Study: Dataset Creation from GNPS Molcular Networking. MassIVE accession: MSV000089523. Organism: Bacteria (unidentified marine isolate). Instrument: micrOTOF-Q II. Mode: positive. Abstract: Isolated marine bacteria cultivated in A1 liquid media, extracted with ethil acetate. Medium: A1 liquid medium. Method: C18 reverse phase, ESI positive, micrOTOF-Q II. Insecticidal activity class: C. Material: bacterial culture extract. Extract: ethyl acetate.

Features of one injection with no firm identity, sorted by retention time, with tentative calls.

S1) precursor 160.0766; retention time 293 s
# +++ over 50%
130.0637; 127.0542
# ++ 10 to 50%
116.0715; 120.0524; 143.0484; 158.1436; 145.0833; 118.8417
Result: Ion C10H10NO+, likely [M+H]+ of C10H9NO; structure open.

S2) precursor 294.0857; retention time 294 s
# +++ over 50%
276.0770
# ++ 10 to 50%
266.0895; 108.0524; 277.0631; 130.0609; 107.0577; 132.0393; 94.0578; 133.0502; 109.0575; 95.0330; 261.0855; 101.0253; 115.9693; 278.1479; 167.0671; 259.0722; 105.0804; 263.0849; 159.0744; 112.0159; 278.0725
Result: Mass differences fit CO to 266.0895. By mass alone: 95.0330 C3H3N4+. No confident formula. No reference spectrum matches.

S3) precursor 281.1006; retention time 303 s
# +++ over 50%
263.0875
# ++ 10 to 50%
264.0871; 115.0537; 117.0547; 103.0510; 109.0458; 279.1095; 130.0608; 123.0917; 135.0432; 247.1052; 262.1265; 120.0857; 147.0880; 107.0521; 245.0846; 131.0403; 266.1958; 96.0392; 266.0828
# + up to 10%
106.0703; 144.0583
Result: Mass differences fit H2O to 263.0875, C6H10O4 to 135.0432. By mass alone: 123.0917 C7H11N2+. No confident formula. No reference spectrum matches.
